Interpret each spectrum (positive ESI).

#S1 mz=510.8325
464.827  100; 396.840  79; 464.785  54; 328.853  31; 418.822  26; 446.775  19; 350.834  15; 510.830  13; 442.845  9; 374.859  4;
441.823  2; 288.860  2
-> Reads as inorganic or metal-containing ion. Eluted at 54 s.

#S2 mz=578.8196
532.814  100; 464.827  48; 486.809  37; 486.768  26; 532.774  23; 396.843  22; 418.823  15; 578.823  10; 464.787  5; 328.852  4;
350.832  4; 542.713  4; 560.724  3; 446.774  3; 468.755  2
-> Reads as inorganic or metal-containing ion. Eluted at 54 s.

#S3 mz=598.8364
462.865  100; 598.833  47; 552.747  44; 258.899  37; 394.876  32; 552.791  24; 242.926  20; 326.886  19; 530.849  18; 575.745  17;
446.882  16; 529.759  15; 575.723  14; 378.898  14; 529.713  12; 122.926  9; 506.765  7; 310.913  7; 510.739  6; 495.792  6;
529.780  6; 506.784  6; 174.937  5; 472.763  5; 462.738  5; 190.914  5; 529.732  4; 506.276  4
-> Reads as inorganic or metal-containing ion. This scan alone may not settle the call. Eluted at 54 s.

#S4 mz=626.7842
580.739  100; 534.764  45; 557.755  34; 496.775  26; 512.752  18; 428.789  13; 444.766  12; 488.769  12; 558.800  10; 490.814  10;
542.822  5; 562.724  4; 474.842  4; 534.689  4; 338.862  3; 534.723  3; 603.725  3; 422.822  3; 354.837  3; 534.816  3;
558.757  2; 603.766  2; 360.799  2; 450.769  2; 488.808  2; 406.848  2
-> Reads as inorganic or metal-containing ion. Eluted at 54 s.

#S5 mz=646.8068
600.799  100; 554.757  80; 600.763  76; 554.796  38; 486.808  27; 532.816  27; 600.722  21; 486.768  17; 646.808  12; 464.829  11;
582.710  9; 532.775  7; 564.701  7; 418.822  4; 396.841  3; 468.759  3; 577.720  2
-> Reads as inorganic or metal-containing ion. Eluted at 54 s.

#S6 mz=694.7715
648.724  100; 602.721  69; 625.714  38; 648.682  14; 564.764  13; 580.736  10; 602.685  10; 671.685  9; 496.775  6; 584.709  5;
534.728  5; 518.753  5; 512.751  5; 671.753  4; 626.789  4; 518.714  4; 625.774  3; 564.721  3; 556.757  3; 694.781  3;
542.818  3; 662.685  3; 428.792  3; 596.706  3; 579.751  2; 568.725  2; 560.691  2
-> Reads as inorganic or metal-containing ion. Eluted at 54 s.

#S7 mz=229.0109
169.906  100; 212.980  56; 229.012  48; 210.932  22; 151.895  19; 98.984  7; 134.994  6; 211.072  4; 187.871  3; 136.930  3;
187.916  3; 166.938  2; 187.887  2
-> Reads as inorganic or metal-containing ion. Eluted at 61 s.

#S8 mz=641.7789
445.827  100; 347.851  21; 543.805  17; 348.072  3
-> Reads as inorganic or metal-containing ion. Eluted at 62 s.

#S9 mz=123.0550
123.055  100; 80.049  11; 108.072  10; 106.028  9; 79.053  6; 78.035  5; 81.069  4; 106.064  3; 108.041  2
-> Tentatively Nicotinamide, NC(=O)c1cccnc1 (C6H6N2O, [M+H]+). Eluted at 63 s.

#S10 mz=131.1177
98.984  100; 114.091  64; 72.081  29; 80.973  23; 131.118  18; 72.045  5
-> Neutral losses: NH3 to 114.091. Low-mass fragments fit 72.081 C4H10N+. No formula scored well. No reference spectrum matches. Eluted at 63 s.

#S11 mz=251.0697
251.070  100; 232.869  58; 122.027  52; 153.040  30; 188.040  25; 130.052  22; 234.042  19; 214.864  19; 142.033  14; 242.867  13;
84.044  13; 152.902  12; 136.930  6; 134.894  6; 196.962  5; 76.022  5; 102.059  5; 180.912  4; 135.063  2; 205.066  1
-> Composition C8H15N2O5S+; not identified further. Eluted at 64 s.

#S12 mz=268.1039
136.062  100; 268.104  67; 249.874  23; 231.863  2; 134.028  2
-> Ion formula probably C10H14N5O4+. Eluted at 64 s.
Peak formulas, by exact mass: 136.062 = C5H6N5+; 268.104 = precursor
Structure candidates for C10H13N5O4 [M+H]+, most likely first: 0.14 2-(6-aminopurin-9-yl)-5-methoxyoxolane-3,4-diol, COC1OC(n2cnc3c(N)ncnc32)C(O)C1O; 0.05 Adenosine, Nc1ncnc2c1ncn2C1OC(CO)C(O)C1O; 0.04 2-(hydroxymethyl)-5-(2-imino-1H-purin-9-yl)oxolane-3,4-diol, N=c1nc2c(c[nH]1)ncn2C1OC(CO)C(O)C1O; 0.77 not listed

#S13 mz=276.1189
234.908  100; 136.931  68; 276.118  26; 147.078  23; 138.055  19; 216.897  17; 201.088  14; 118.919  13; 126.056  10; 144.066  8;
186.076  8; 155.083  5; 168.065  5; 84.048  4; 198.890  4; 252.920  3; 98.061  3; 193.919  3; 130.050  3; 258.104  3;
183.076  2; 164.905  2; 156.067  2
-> Neutral losses: C2H5NO2 to 201.088. Low-mass fragments fit 144.066 C6H10NO3+. No formula scored well. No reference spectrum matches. Eluted at 64 s.

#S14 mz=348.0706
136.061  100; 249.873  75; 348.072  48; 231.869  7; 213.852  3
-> [M+H]+ of C10H14N5O7P; a weak lead is adenosine 5'-monophosphate, Nc1ncnc2c1ncn2C1OC(COP(=O)(O)O)C(O)C1O or something close to it. Eluted at 64 s.
Structure candidates for C10H14N5O7P [M+H]+, most likely first: 0.30 2'-Adenylic acid, Nc1ncnc2c1ncn2C1OC(CO)C(O)C1OP(=O)(O)O; 0.05 3'-AMP, Nc1ncnc2c1ncn2C1OC(CO)C(OP(=O)(O)O)C1O; 0.03 adenosine 5'-monophosphate, Nc1ncnc2c1ncn2C1OC(COP(=O)(O)O)C(O)C1O; 0.62 not listed

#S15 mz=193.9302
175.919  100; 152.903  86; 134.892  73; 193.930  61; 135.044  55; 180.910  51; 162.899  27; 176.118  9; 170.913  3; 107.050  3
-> Reads as inorganic or metal-containing ion. Eluted at 68 s.

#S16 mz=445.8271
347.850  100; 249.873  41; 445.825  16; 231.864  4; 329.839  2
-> Reads as inorganic or metal-containing ion. Eluted at 72 s.

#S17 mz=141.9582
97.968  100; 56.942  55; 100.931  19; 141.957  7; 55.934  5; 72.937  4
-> Reads as inorganic or metal-containing ion. Eluted at 74 s.

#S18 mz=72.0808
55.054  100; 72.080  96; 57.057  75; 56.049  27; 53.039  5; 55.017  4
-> Ion formula probably C4H10N+. This spectrum alone may not be enough to confirm it. Eluted at 101 s.
Peak formulas, by exact mass: 55.054 = C4H7+; 56.049 = C3H6N+; 72.080 = precursor

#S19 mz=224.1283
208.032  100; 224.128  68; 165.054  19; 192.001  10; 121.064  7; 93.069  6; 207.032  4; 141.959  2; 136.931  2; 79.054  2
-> Ion formula probably C12H18NO3+. This spectrum alone may not be enough to confirm it. Much of the strong signal is not assigned to this ion. Eluted at 102 s.

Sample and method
Sample origin: Escherichia coli
Acquired on: TripleTOF 6600
Strain: W3110
Time: 24 h (stationary phase)
Project: Multi-omics of E coli W3110 microbeMASST submission
